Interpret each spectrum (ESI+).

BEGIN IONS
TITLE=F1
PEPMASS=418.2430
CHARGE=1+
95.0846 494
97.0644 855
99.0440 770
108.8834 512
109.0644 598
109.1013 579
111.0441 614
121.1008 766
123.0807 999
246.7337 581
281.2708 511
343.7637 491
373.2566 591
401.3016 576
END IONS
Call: Best ion formula, uncertain: C20H36NO8+. A better scan would help confirm this. Observed at 4.3 min.

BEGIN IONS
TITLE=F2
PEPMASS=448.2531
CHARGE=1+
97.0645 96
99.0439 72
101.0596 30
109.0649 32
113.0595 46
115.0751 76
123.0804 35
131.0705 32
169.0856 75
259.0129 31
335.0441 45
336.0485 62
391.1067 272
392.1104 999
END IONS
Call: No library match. Formula: undetermined. Low-mass fragments fit 115.0751 C6H11O2+, 99.0439 C5H7O2+, 97.0645 C6H9O+. Observed at 4.3 min.

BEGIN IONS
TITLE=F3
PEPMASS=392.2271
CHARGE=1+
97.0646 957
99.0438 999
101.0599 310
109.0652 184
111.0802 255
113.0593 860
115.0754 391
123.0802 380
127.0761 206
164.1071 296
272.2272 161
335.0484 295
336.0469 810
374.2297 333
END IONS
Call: Best ion formula, uncertain: C18H34NO8+. A better scan would help confirm this. Observed at 4.4 min.

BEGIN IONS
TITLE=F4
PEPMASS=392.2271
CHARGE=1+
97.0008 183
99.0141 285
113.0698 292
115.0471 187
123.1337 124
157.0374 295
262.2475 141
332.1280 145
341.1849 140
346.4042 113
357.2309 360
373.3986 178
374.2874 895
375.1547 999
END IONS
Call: Best ion formula, uncertain: C18H34NO8+. A better scan would help confirm this. Much of the strong signal is not assigned to this ion. Observed at 4.4 min.

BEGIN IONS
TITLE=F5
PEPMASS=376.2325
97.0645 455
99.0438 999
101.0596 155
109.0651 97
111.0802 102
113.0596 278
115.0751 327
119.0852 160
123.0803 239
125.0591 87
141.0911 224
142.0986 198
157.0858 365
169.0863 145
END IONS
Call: Best ion formula, uncertain: C18H34NO7+. A better scan would help confirm this. Observed at 4.4 min.

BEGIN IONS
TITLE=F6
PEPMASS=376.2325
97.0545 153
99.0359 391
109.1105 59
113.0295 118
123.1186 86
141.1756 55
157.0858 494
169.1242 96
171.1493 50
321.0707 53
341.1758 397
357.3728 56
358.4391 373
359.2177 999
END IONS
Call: Best ion formula, uncertain: C18H34NO7+. A better scan would help confirm this. Much of the strong signal is not assigned to this ion. Observed at 4.4 min.

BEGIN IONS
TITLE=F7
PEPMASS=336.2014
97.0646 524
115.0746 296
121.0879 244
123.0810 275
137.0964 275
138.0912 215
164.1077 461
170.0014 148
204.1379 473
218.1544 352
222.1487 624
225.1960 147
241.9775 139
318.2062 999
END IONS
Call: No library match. Formula: undetermined. Low-mass fragments fit 137.0964 C9H13O+, 123.0810 C8H11O+, 97.0646 C6H9O+. Observed at 4.4 min.

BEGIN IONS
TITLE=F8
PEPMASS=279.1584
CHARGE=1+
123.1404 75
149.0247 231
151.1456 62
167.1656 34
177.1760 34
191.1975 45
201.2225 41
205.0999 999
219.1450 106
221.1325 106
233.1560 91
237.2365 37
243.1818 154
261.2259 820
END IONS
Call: Ion formula C16H23O4+; adduct and structure open. A better scan would help confirm this. Observed at 4.5 min.

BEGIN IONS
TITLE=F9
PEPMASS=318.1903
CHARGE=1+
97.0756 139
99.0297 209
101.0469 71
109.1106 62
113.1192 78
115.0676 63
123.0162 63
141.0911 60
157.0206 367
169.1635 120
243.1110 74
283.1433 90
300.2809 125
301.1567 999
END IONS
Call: Ion formula C15H28NO6+; adduct and structure open. A better scan would help confirm this. Much of the strong signal is not assigned to this ion. Observed at 4.5 min.

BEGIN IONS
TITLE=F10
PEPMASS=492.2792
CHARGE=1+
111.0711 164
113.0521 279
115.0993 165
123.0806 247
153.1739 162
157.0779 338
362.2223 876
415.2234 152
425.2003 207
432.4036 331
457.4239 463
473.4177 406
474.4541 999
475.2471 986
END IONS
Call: Ion formula C23H42NO10+; adduct and structure open. A better scan would help confirm this. Much of the strong signal is not assigned to this ion. Observed at 4.5 min.

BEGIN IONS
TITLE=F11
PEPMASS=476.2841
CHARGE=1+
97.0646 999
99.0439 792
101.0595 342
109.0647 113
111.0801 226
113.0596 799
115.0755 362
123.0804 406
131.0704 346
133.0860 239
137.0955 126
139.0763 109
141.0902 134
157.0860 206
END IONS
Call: Fragment formulas: 123.0804 C8H11O+, 113.0596 C6H9O2+, 99.0439 C5H7O2+, 97.0646 C6H9O+. Best ion formula, uncertain: C23H42NO9+. Observed at 4.5 min.

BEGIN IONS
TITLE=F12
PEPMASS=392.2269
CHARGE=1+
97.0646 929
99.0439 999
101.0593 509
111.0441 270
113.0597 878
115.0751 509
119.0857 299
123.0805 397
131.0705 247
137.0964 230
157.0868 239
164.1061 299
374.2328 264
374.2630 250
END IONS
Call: Assigned ions: 113.0597 C6H9O2+, 99.0439 C5H7O2+, 97.0646 C6H9O+. Best ion formula, uncertain: C18H34NO8+. Observed at 4.6 min.

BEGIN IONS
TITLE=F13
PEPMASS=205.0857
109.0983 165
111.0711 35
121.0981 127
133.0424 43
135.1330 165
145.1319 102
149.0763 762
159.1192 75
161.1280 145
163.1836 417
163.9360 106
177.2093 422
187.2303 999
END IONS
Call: Ion formula C12H13O3+; adduct and structure open. May be an in-source fragment. Much of the strong signal is not assigned to this ion. Observed at 4.6 min.

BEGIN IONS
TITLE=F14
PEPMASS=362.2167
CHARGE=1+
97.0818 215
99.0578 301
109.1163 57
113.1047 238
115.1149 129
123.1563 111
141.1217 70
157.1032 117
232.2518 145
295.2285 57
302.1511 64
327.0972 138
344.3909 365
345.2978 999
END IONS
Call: Ion formula C17H32NO7+; adduct and structure open. A better scan would help confirm this. Much of the strong signal is not assigned to this ion. Observed at 4.6 min.

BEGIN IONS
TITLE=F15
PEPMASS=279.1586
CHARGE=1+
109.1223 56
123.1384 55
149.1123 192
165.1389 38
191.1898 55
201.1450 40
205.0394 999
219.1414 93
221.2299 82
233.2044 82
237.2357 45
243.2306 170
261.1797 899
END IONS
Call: Ion formula C16H23O4+; adduct and structure open. A better scan would help confirm this. Much of the strong signal is not assigned to this ion. Observed at 4.7 min.

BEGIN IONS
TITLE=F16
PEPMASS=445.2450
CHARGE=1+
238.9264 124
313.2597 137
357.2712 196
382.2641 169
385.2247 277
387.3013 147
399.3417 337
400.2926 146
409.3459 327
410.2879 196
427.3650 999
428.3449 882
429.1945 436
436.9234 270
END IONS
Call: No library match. Formula: undetermined. Neutral losses: C2H4O2 to 385.2247. Observed at 4.7 min.

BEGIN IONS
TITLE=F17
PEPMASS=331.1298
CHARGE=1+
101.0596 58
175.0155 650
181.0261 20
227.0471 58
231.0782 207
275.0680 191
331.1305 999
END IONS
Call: Main product ions: 231.0782 C10H16O4P+, 175.0155 C6H8O4P+. Best ion formula, uncertain: C15H24O6P+. Observed at 4.7 min.
Chance of each structure for C15H23O6P [M+H]+: CCCCOP(=O)(OCC1(CO)COC1)Oc1ccccc1 (in silico), p=0.15 | not listed, p=0.85

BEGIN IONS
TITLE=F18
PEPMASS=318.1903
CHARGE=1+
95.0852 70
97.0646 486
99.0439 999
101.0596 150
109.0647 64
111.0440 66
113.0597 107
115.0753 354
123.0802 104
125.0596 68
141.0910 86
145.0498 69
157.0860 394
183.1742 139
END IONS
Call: Main product ions: 99.0439 C5H7O2+, 97.0646 C6H9O+. Ion C15H28NO6+, likely [M+NH4]+ of C15H24O6; structure open. Observed at 4.7 min.
Chance of each structure for C15H24O6 [M+NH4]+: CC=COC1C(C2COC(C)(C)O2)OC2OC(C)(C)OC21, p=0.11 | not listed, p=0.89

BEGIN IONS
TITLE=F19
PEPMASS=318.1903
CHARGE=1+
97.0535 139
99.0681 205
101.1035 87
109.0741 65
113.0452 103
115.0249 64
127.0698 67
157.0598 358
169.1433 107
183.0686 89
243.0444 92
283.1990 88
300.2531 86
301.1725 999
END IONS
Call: Ion formula C15H28NO6+; adduct and structure open. A better scan would help confirm this. Much of the strong signal is not assigned to this ion. Observed at 4.7 min.

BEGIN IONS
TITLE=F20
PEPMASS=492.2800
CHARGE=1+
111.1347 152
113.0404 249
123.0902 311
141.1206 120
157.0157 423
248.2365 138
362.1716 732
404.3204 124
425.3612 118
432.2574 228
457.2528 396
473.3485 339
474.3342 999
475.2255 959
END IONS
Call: Best ion formula, uncertain: C23H42NO10+. A better scan would help confirm this. Much of the strong signal is not assigned to this ion. Observed at 4.7 min.

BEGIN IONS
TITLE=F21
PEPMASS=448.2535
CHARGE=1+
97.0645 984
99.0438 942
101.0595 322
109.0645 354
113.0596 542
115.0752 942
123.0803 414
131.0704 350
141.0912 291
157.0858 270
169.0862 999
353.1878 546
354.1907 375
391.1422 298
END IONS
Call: Assigned ions: 169.0862 C9H13O3+, 99.0438 C5H7O2+, 97.0645 C6H9O+. Best ion formula, uncertain: C21H38NO9+. Observed at 4.8 min.

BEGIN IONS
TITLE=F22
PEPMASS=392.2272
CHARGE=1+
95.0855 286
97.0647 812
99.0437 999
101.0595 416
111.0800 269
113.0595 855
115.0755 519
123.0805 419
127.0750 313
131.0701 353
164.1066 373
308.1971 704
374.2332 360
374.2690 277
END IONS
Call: Best ion formula, uncertain: C18H34NO8+. A better scan would help confirm this. Observed at 4.8 min.

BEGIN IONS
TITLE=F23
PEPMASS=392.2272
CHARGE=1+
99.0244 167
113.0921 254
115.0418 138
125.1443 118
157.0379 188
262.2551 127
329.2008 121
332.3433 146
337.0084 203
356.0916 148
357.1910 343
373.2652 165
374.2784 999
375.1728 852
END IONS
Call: Best ion formula, uncertain: C18H34NO8+. A better scan would help confirm this. Much of the strong signal is not assigned to this ion. Observed at 4.8 min.

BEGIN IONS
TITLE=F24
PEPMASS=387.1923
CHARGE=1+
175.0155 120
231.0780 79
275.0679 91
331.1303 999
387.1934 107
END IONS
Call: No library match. Formula candidates: C19H32O6P+ (score 0.46, explains 100%). Neutral losses: C4H8 to 331.1303. Observed at 4.8 min.

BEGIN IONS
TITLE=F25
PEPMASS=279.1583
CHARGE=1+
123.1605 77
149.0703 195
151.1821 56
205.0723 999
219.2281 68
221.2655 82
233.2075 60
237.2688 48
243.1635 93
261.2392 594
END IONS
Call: Ion formula C16H23O4+; adduct and structure open. A better scan would help confirm this. Much of the strong signal is not assigned to this ion. Observed at 4.8 min.

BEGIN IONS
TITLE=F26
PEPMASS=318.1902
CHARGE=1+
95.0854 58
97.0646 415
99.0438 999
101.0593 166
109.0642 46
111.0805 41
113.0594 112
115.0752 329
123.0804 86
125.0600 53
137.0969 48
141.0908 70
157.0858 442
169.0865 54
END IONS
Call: Peaks explained: 157.0858 C8H13O3+, 115.0752 C6H11O2+, 113.0594 C6H9O2+, 101.0593 C5H9O2+, 99.0438 C5H7O2+, 97.0646 C6H9O+. Ion C15H28NO6+, likely [M+NH4]+ of C15H24O6; structure open. Observed at 4.9 min.
Chance of each structure for C15H24O6 [M+NH4]+: CC=COC1C(C2COC(C)(C)O2)OC2OC(C)(C)OC21, p=0.11 | not listed, p=0.89

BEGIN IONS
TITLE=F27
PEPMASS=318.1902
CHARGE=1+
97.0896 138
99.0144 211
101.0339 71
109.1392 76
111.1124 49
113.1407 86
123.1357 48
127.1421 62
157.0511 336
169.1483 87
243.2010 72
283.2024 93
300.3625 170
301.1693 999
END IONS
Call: Ion formula C15H28NO6+; adduct and structure open. A better scan would help confirm this. Much of the strong signal is not assigned to this ion. Observed at 4.9 min.

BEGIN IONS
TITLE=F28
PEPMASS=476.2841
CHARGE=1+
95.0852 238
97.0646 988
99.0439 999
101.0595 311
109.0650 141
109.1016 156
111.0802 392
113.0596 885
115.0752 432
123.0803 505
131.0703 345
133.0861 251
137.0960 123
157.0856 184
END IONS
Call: Best ion formula, uncertain: C23H42NO9+. Observed at 4.9 min.

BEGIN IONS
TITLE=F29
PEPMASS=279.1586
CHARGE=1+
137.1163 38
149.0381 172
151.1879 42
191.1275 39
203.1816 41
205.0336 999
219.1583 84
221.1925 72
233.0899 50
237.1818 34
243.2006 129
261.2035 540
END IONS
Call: Ion formula C16H23O4+; adduct and structure open. A better scan would help confirm this. Much of the strong signal is not assigned to this ion. Observed at 5.0 min.

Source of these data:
Source: Homo sapiens
Mass spectrometer: LTQ Orbitrap Velos
Sample: material: hepatocarcinoma cell line cells; time: 0 h; treatment: Ebola virus infection; extract: chloroform/methanol lipid phase (MPLEx); method: lipidomics LC-MS/MS positive mode, LTQ Orbitrap Velos
Data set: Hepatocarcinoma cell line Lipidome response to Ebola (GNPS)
